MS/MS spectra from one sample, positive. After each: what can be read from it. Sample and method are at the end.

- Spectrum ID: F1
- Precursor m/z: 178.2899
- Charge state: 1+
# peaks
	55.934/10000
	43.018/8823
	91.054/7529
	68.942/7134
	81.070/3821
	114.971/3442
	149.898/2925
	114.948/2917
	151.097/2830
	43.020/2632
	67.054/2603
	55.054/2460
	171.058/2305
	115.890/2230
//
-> Unknown. Retention 8.1 min. Collision energy 35.

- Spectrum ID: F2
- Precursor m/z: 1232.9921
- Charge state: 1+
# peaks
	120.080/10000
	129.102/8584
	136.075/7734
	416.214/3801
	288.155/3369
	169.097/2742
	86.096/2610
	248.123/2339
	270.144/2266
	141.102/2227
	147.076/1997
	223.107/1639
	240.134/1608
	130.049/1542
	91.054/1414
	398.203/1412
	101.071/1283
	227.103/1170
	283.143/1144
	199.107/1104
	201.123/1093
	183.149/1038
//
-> Reads as multiply charged ion. This ion alone may not settle the call. The spectrum may be mixed. Retention 8.1 min. Collision energy 35.

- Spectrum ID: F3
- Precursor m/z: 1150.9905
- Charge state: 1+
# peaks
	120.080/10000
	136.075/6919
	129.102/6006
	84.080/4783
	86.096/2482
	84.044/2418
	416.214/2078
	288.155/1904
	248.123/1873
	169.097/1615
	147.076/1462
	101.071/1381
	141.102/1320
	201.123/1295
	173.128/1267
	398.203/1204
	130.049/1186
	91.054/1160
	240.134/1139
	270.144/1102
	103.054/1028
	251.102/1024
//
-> Small ions: 173.128 C8H17N2O2+, 169.097 C8H13N2O2+, 147.076 C5H11N2O3+, 141.102 C7H13N2O+, 136.075 C8H10NO+, 130.049 C5H8NO3+, 129.102 C6H13N2O+, 120.080 C8H10N+, 103.054 C8H7+, 101.071 C4H9N2O+, 91.054 C7H7+, 86.096 C5H12N+, 84.080 C5H10N+, 84.044 C4H6NO+. The spectrum may be mixed. Retention 8.1 min. Collision energy 35.

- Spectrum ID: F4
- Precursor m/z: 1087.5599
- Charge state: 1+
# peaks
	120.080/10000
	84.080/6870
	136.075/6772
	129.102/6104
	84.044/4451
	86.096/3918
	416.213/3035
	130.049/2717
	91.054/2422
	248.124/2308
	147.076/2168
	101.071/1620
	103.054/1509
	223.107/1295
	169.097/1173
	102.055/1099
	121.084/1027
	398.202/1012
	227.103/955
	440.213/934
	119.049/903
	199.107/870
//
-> Small ions: 169.097 C8H13N2O2+, 147.076 C5H11N2O3+, 136.075 C8H10NO+, 130.049 C5H8NO3+, 129.102 C6H13N2O+, 120.080 C8H10N+, 103.054 C8H7+, 102.055 C4H8NO2+, 101.071 C4H9N2O+, 91.054 C7H7+, 86.096 C5H12N+, 84.080 C5H10N+, 84.044 C4H6NO+. The spectrum may be mixed. Retention 8.1 min. Collision energy 35.

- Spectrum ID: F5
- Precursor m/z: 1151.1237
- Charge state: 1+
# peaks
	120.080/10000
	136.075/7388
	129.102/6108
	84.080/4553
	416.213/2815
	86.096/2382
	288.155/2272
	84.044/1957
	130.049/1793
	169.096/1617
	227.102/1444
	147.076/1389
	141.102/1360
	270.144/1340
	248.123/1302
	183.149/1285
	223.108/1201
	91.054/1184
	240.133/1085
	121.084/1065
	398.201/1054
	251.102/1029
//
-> Small ions: 169.096 C8H13N2O2+, 147.076 C5H11N2O3+, 141.102 C7H13N2O+, 136.075 C8H10NO+, 130.049 C5H8NO3+, 129.102 C6H13N2O+, 120.080 C8H10N+, 91.054 C7H7+, 86.096 C5H12N+, 84.080 C5H10N+, 84.044 C4H6NO+. The spectrum may be mixed. Retention 8.1 min. Collision energy 35.

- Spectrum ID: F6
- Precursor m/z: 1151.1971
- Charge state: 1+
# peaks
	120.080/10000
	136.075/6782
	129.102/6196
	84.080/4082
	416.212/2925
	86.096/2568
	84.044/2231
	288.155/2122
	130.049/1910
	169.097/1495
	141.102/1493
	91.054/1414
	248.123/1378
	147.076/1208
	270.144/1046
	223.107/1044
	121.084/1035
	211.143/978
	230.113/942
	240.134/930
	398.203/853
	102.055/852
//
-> Small ions: 169.097 C8H13N2O2+, 147.076 C5H11N2O3+, 141.102 C7H13N2O+, 136.075 C8H10NO+, 130.049 C5H8NO3+, 129.102 C6H13N2O+, 120.080 C8H10N+, 102.055 C4H8NO2+, 91.054 C7H7+, 86.096 C5H12N+, 84.080 C5H10N+, 84.044 C4H6NO+. The spectrum may be mixed. Retention 8.1 min. Collision energy 35.

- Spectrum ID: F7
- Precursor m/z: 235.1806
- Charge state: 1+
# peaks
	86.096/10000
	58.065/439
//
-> Ion C14H23N2O+, likely [M+H]+ of C14H22N2O; structure open. Retention 8.1 min. Collision energy 35.
Assigned peaks: 86.096: C5H12N+; 58.065: C3H8N+

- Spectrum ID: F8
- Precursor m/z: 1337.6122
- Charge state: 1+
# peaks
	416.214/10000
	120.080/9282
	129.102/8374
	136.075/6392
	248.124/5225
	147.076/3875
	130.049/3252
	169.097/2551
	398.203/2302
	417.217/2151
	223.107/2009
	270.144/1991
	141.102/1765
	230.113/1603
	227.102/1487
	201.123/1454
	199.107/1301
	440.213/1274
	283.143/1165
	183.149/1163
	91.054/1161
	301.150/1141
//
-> Small ions: 169.097 C8H13N2O2+, 147.076 C5H11N2O3+, 141.102 C7H13N2O+, 136.075 C8H10NO+, 130.049 C5H8NO3+, 129.102 C6H13N2O+, 120.080 C8H10N+, 91.054 C7H7+. Retention 8.1 min. Collision energy 35.

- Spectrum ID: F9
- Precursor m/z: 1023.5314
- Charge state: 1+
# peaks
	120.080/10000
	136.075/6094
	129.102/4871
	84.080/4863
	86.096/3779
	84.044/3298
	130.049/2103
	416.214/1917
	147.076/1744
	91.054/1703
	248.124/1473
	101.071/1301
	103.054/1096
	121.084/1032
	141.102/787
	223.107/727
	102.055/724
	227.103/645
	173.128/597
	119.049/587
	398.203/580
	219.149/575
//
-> Small ions: 173.128 C8H17N2O2+, 147.076 C5H11N2O3+, 141.102 C7H13N2O+, 136.075 C8H10NO+, 130.049 C5H8NO3+, 129.102 C6H13N2O+, 120.080 C8H10N+, 103.054 C8H7+, 102.055 C4H8NO2+, 101.071 C4H9N2O+, 91.054 C7H7+, 86.096 C5H12N+, 84.080 C5H10N+, 84.044 C4H6NO+. Retention 8.1 min. Collision energy 35.

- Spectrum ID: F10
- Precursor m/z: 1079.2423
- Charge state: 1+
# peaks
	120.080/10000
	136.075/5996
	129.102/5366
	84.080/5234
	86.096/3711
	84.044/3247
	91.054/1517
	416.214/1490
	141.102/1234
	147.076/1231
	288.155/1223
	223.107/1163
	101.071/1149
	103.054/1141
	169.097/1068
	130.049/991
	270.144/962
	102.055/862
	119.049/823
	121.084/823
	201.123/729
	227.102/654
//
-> Small ions: 169.097 C8H13N2O2+, 147.076 C5H11N2O3+, 141.102 C7H13N2O+, 136.075 C8H10NO+, 130.049 C5H8NO3+, 129.102 C6H13N2O+, 120.080 C8H10N+, 103.054 C8H7+, 102.055 C4H8NO2+, 101.071 C4H9N2O+, 91.054 C7H7+, 86.096 C5H12N+, 84.080 C5H10N+, 84.044 C4H6NO+. The spectrum may be mixed. Retention 8.1 min. Collision energy 35.

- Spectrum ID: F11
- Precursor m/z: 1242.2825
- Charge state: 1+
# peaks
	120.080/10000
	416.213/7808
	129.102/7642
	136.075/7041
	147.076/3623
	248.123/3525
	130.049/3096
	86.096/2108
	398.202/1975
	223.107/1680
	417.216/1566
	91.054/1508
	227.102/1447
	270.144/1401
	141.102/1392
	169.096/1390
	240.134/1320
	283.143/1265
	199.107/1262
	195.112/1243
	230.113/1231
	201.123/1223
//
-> Small ions: 169.096 C8H13N2O2+, 147.076 C5H11N2O3+, 141.102 C7H13N2O+, 136.075 C8H10NO+, 130.049 C5H8NO3+, 129.102 C6H13N2O+, 120.080 C8H10N+, 91.054 C7H7+, 86.096 C5H12N+. The spectrum may be mixed. Retention 8.2 min. Collision energy 35.

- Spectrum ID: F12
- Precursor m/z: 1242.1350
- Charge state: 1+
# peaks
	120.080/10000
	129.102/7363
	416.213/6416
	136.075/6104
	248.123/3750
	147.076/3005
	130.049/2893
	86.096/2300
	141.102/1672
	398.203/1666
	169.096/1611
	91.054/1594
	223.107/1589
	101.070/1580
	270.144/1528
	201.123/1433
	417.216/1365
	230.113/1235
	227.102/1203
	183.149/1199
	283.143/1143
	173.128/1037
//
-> Reads as multiply charged ion. This ion alone may not settle the call. The spectrum may be mixed. Retention 8.2 min. Collision energy 35.

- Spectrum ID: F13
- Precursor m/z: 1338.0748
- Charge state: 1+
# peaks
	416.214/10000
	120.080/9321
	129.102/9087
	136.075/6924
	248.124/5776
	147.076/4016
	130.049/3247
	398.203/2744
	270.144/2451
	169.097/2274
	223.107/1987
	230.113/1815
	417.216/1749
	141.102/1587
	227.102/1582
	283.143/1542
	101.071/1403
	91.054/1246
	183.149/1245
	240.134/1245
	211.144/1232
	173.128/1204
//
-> Small ions: 173.128 C8H17N2O2+, 169.097 C8H13N2O2+, 147.076 C5H11N2O3+, 141.102 C7H13N2O+, 136.075 C8H10NO+, 130.049 C5H8NO3+, 129.102 C6H13N2O+, 120.080 C8H10N+, 101.071 C4H9N2O+, 91.054 C7H7+. The spectrum may be mixed. Retention 8.2 min. Collision energy 35.

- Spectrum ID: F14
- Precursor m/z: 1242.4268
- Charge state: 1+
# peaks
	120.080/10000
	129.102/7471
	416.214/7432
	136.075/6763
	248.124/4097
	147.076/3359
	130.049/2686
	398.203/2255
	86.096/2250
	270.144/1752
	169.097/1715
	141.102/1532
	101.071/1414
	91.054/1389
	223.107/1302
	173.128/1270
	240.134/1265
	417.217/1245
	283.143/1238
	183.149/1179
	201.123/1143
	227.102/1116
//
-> Small ions: 173.128 C8H17N2O2+, 169.097 C8H13N2O2+, 147.076 C5H11N2O3+, 141.102 C7H13N2O+, 136.075 C8H10NO+, 130.049 C5H8NO3+, 129.102 C6H13N2O+, 120.080 C8H10N+, 101.071 C4H9N2O+, 91.054 C7H7+, 86.096 C5H12N+. The spectrum may be mixed. Retention 8.2 min. Collision energy 35.

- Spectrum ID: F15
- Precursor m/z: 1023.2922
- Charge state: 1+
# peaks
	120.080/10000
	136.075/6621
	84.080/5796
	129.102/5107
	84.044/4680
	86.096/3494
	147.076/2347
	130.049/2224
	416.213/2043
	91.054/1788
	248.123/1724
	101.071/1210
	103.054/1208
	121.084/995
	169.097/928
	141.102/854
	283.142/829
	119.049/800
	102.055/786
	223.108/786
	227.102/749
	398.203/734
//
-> Small ions: 169.097 C8H13N2O2+, 147.076 C5H11N2O3+, 141.102 C7H13N2O+, 136.075 C8H10NO+, 130.049 C5H8NO3+, 129.102 C6H13N2O+, 120.080 C8H10N+, 103.054 C8H7+, 102.055 C4H8NO2+, 101.071 C4H9N2O+, 91.054 C7H7+, 86.096 C5H12N+, 84.080 C5H10N+, 84.044 C4H6NO+. The spectrum may be mixed. Retention 8.2 min. Collision energy 35.

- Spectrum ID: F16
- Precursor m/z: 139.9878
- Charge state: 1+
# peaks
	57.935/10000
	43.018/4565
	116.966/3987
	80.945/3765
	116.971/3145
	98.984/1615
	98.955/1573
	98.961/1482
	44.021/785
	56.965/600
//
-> Reads as inorganic or metal-containing ion. Retention 8.2 min. Collision energy 35.

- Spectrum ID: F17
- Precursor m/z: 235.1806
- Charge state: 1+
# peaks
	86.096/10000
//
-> Ion C14H23N2O+, likely [M+H]+ of C14H22N2O; structure open. Retention 8.2 min. Collision energy 35.
Assigned peaks: 86.096: C5H12N+

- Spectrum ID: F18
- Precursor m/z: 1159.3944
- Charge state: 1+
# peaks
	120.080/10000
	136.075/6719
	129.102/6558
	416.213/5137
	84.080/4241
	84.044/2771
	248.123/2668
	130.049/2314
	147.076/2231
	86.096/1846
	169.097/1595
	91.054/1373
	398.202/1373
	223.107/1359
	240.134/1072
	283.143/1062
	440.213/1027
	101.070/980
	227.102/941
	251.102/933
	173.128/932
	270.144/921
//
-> Small ions: 173.128 C8H17N2O2+, 169.097 C8H13N2O2+, 147.076 C5H11N2O3+, 136.075 C8H10NO+, 130.049 C5H8NO3+, 129.102 C6H13N2O+, 120.080 C8H10N+, 101.070 C4H9N2O+, 91.054 C7H7+, 86.096 C5H12N+, 84.080 C5H10N+, 84.044 C4H6NO+. The spectrum may be mixed. Retention 8.2 min. Collision energy 35.

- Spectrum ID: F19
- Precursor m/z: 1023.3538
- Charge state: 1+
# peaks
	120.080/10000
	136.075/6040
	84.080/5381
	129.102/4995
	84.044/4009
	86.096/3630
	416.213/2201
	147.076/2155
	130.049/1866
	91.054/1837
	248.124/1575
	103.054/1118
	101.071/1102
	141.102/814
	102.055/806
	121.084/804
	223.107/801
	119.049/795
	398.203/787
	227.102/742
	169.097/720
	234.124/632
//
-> Small ions: 169.097 C8H13N2O2+, 147.076 C5H11N2O3+, 141.102 C7H13N2O+, 136.075 C8H10NO+, 130.049 C5H8NO3+, 129.102 C6H13N2O+, 120.080 C8H10N+, 103.054 C8H7+, 102.055 C4H8NO2+, 101.071 C4H9N2O+, 91.054 C7H7+, 86.096 C5H12N+, 84.080 C5H10N+, 84.044 C4H6NO+. The spectrum may be mixed. Retention 8.2 min. Collision energy 35.

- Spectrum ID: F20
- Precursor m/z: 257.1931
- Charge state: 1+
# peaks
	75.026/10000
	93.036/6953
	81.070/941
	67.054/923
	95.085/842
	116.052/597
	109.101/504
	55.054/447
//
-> Reads as aluminium adduct ion (AlC13H28NO2+). Retention 8.2 min. Collision energy 35.

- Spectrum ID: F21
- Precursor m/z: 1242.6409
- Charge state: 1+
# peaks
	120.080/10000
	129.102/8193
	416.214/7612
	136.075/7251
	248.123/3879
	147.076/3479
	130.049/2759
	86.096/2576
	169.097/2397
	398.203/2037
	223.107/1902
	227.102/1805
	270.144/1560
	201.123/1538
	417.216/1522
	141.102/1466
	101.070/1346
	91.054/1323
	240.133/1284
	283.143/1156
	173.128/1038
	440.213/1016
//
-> Small ions: 173.128 C8H17N2O2+, 169.097 C8H13N2O2+, 147.076 C5H11N2O3+, 141.102 C7H13N2O+, 136.075 C8H10NO+, 130.049 C5H8NO3+, 129.102 C6H13N2O+, 120.080 C8H10N+, 101.070 C4H9N2O+, 91.054 C7H7+, 86.096 C5H12N+. The spectrum may be mixed. Retention 8.2 min. Collision energy 35.

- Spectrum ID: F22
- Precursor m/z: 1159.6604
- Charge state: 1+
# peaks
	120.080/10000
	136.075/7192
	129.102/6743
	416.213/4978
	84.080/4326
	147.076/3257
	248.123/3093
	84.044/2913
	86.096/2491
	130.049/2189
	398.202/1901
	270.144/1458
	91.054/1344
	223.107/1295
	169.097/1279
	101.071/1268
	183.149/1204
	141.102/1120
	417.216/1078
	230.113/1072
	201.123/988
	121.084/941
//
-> Small ions: 169.097 C8H13N2O2+, 147.076 C5H11N2O3+, 141.102 C7H13N2O+, 136.075 C8H10NO+, 130.049 C5H8NO3+, 129.102 C6H13N2O+, 120.080 C8H10N+, 101.071 C4H9N2O+, 91.054 C7H7+, 86.096 C5H12N+, 84.080 C5H10N+, 84.044 C4H6NO+. The spectrum may be mixed. Retention 8.2 min. Collision energy 35.

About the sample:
Species: Homo sapiens
MS platform: Thermo Orbitrap Fusion Lumos Tribrid
Material: bone marrow serum
Method: reversed-phase positive
Clinical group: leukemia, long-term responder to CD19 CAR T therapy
Time: day 28 after CAR T infusion
Treatment: CD19 CAR T cell therapy
Run details: outcome: Long-term responders
Title: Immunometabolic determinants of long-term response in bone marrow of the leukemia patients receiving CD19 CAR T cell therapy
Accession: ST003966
